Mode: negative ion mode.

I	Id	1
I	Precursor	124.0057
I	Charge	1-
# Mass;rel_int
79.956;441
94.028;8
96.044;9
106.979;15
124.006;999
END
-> Reads as inorganic or metal-containing ion. A better scan would help confirm this. RT = 460 s CE 35.

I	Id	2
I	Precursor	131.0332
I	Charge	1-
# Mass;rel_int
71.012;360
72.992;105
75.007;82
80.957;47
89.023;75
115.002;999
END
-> Composition C5H7O4-; not identified further. Some main peaks are unassigned, so the spectrum may be mixed. RT = 466 s CE 35.

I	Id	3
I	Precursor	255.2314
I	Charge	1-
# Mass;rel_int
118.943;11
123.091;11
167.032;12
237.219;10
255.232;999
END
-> Tentative composition C16H31O2-. RT = 470 s CE 35.

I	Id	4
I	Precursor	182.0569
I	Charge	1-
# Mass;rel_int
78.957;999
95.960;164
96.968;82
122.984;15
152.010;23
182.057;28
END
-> Reads as inorganic or metal-containing ion. RT = 482 s CE 35.

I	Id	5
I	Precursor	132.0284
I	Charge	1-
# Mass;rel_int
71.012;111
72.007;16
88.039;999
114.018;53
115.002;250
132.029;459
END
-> Neutral losses: NH3 to 115.002, CO2 to 88.039. No confident formula. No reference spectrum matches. RT = 491 s CE 35.

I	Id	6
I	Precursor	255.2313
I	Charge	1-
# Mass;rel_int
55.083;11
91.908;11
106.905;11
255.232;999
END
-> Tentative composition C16H31O2-. A better scan would help confirm this. RT = 495 s CE 35.

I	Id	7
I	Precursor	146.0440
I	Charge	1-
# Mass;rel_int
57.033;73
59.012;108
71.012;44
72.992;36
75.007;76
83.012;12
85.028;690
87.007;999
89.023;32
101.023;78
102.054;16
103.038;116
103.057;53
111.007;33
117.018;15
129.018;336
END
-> Neutral losses: NH3 to 129.018, HNCO to 103.038. No confident formula. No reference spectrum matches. RT = 495 s CE 35.

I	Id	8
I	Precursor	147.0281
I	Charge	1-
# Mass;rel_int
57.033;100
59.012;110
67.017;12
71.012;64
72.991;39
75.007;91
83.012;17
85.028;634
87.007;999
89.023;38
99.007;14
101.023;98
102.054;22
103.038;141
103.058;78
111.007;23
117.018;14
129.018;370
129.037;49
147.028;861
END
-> Neutral losses: H2O to 129.018, CO2 to 103.038, C2H4O2 to 87.007. No confident formula. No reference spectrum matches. RT = 498 s CE 35.

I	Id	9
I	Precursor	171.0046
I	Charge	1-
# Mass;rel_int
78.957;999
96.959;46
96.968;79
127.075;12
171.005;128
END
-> Ion C3H8O6P-, likely [M-H]- of C3H9O6P; structure open. Some main peaks are unassigned, so the spectrum may be mixed. RT = 498 s CE 35.

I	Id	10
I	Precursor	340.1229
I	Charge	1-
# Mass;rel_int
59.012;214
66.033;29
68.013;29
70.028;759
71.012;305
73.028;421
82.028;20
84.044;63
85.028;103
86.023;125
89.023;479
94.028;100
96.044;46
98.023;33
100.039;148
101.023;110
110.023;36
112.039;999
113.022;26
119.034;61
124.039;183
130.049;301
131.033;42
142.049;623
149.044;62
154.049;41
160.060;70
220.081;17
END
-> Ion C12H22NO10-, likely [M-H]- of C12H23NO10; structure open. RT = 501 s CE 35.

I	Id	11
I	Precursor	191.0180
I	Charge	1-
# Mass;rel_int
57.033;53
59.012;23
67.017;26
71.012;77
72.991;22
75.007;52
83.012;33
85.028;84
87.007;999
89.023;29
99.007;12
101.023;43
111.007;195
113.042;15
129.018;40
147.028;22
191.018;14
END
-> Ion C6H7O7-, likely [M-H]- of C6H8O7; structure open. Some main peaks are unassigned, so the spectrum may be mixed. RT = 504 s CE 35.

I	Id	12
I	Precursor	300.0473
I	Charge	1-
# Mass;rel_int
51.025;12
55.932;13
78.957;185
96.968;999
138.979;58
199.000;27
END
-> Tentative composition C9H11N5O5P-. This ion alone may not settle the call. Some main peaks are unassigned, so the spectrum may be mixed. RT = 517 s CE 35.

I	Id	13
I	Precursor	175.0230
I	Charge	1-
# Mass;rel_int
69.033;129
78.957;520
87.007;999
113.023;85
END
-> Composition C6H7O6-; not identified further. A better scan would help confirm this. Some main peaks are unassigned, so the spectrum may be mixed. RT = 517 s CE 35.

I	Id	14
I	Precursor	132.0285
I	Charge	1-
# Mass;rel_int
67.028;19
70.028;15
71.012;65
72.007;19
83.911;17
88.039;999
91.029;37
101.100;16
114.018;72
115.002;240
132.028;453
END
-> Neutral losses: NH3 to 115.002, CO2 to 88.039. No confident formula. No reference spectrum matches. RT = 520 s CE 35.

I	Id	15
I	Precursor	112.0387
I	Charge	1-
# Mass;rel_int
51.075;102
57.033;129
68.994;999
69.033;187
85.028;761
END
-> Neutral losses: HCN to 85.028, HNCO to 69.033. No confident formula. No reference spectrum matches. RT = 523 s CE 35.

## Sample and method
Organism or sample type: Homo sapiens
MS platform: Thermo Q Exactive Orbitrap
Preparation in this study: Cells rinsed in ice-cold ammonium acetate, extracted with 80% methanol, dried, resuspended in water/acetonitrile; ZIC-pHILIC HILIC column, Q-Exactive, polarity switching, MS1 resolution 70,000.
Sample metadata: treatment: IL-2 and IL-15 stimulation; material: primary NK cells from blood; time: day 3
Title: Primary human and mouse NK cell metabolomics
